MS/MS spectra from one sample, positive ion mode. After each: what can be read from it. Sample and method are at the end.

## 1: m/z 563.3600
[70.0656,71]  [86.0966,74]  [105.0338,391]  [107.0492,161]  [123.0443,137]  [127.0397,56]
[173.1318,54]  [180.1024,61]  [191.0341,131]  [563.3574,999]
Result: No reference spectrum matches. No formula scored well. Fragments with one fitting formula: 127.0397 C6H7O3+, 86.0966 C5H12N+, 70.0656 C4H8N+. Possible markers: 86.0966 (leucine or isoleucine immonium), 70.0656 (proline immonium). Observed at 3.5 min.

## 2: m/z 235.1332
[56.9653,35]  [57.0704,37]  [81.0702,33]  [137.0599,999](C8H9O2+ loss of C6H10O)  [138.0635,95]  [170.0836,34]
[173.0785,48]  [182.0833,219]  [191.0887,512]  [200.0941,33]
Result: Ion C14H19O3+, likely [M+H]+ of C14H18O3; structure open. Observed at 3.5 min.

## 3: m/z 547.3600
[105.0337,133](C7H5O+)  [107.0493,999](C7H7O+)  [180.1020,34]  [267.0861,60]  [547.3632,378](C30H52NaO7+ precursor)
Result: Ion C30H52NaO7+, likely [M+Na]+ of C30H52O7; structure open. A better scan would help confirm this. Observed at 3.5 min.

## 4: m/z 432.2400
[69.0703,943](C5H9+)  [81.0701,555](C6H9+)  [95.0856,699](C7H11+)  [107.0857,686](C8H11+)  [109.1013,700](C8H13+)  [159.1169,574](C12H15+)
[240.1055,999](C12H18NO2S+)  [304.1207,864](C13H22NO5S+)  [414.2304,874](C21H36NO5S+ loss of H2O)  [432.2396,996](C21H38NO6S+ precursor)
Result: Best ion formula, uncertain: C21H38NO6S+. Observed at 3.5 min.

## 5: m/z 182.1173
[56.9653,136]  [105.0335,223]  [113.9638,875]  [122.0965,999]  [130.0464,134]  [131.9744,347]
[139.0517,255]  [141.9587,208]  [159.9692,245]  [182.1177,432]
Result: Ion C10H16NO2+, likely [M+H]+ of C10H15NO2; structure open. Much of the strong signal is not assigned to this ion. Observed at 3.5 min.

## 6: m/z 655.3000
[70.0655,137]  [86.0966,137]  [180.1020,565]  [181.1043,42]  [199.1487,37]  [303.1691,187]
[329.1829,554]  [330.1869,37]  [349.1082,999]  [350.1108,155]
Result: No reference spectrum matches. No formula scored well. Fragments with one fitting formula: 86.0966 C5H12N+, 70.0655 C4H8N+. Observed at 3.5 min.

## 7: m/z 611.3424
[124.0759,68](C7H10NO+)  [180.1021,999](C10H14NO2+)  [181.1055,281]  [303.1698,210](C17H23N2O3+)  [304.1731,192]  [429.2311,46]
[430.2323,85](C23H32N3O5+)  [448.2455,93]  [546.2131,80]  [564.2244,44]
Result: Ion C33H47N4O7+, likely [M+H]+ of C33H46N4O7; structure open. Likely class: Tetrapyrroles and derivatives. Observed at 3.6 min.

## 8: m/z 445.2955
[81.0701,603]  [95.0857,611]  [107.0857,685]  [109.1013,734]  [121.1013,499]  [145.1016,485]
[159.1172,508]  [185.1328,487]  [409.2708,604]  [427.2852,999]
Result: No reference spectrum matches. No formula scored well. Mass differences fit H2O to 427.2852. Fragments with one fitting formula: 159.1172 C12H15+, 145.1016 C11H13+, 121.1013 C9H13+, 109.1013 C8H13+, 107.0857 C8H11+, 95.0857 C7H11+, 81.0701 C6H9+. Observed at 3.6 min.

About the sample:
Organism: Rattus norvegicus
Acquired on: Q Exactive
Preparation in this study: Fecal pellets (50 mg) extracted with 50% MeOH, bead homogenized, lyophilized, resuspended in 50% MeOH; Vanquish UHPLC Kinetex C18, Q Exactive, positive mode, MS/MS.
Material: feces
Dataset: ONR RatStudy
